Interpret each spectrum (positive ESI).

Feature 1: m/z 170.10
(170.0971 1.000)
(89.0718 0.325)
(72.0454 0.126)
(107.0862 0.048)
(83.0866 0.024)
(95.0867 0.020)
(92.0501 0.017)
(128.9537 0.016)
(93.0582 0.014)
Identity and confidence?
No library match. No formula scored well. Fragments with one fitting formula: 107.0862 C8H11+. RT = 2390 s

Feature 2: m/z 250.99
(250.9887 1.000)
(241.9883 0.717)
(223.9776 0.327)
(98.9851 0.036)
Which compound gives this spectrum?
Likely inorganic or metal-containing ion. Confidence 0.80. RT = 2386 s

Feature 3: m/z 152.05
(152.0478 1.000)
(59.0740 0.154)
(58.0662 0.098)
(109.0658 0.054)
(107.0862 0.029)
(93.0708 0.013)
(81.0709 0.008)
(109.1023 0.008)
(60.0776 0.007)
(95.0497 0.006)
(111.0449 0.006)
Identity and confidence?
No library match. No formula scored well. RT = 2393 s

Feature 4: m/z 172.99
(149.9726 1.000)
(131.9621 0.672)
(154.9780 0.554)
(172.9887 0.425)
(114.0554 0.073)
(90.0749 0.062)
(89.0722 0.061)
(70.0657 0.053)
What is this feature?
Likely inorganic or metal-containing ion. Confidence 0.80. RT = 2400 s

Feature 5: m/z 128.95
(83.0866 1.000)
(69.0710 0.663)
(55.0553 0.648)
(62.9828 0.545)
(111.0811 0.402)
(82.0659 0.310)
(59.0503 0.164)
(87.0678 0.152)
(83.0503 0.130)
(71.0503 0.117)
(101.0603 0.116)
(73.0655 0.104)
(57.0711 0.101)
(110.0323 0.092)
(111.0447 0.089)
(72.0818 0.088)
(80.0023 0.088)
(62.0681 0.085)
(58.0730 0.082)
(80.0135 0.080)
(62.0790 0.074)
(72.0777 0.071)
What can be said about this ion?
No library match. No formula scored well. RT = 2397 s

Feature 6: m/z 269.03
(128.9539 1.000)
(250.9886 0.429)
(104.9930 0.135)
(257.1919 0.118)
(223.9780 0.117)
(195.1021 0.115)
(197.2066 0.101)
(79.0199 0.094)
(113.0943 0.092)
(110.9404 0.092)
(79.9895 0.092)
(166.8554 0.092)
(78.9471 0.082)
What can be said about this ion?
Likely inorganic or metal-containing ion. This scan alone may not settle the call. Confidence 0.78. RT = 2392 s

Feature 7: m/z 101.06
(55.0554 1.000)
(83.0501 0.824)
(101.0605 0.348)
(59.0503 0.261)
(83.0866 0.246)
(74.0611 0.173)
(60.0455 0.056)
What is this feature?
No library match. No formula scored well. RT = 2387 s

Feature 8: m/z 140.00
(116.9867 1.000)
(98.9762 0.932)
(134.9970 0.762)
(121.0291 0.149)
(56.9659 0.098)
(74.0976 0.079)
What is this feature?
Likely inorganic or metal-containing ion. Confidence 0.80. RT = 2392 s

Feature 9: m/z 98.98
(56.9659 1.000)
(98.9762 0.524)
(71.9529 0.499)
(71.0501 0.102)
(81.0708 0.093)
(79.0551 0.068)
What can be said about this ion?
Likely inorganic or metal-containing ion. Confidence 0.80. RT = 2403 s

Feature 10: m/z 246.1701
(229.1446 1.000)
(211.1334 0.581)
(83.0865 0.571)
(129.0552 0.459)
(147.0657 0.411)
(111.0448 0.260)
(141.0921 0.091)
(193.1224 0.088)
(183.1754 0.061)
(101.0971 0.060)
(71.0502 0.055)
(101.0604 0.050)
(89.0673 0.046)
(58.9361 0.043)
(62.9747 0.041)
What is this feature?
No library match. No formula scored well. Fragments with one fitting formula: 147.0657 C6H11O4+, 141.0921 C8H13O2+, 129.0552 C6H9O3+, 101.0604 C5H9O2+. RT = 2396 s

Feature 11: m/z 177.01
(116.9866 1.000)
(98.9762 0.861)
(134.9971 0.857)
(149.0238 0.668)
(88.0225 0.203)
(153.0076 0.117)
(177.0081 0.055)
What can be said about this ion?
Likely calcium adduct ion: CaC7H7NO2+. Confidence 0.67. RT = 2401 s

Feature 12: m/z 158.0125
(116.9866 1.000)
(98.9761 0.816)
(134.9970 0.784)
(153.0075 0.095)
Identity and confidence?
Likely calcium adduct ion: CaC4H8NO3+. Confidence 0.91. RT = 2383 s

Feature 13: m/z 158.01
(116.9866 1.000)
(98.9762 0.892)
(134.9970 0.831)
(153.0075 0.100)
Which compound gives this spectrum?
Likely inorganic or metal-containing ion. Confidence 0.80. RT = 2405 s

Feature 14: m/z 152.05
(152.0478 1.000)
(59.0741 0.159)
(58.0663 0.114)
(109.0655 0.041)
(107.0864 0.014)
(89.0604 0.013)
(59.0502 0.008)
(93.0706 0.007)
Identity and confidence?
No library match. No formula scored well. Fragments with one fitting formula: 89.0604 C4H9O2+. RT = 2414 s

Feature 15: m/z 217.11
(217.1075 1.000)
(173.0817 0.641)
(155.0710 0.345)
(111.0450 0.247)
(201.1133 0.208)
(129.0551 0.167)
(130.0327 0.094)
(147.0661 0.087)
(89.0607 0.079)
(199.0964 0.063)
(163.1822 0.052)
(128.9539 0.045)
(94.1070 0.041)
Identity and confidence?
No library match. No formula scored well. RT = 2408 s

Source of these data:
Mass spectrometer: Q Exactive
Preparation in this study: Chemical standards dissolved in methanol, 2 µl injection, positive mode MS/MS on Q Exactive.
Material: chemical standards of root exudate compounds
Method: positive mode MS/MS, Q Exactive, 2 µl injection
Run type: standard
Extract: methanol
Dataset: Library of exudate compounds
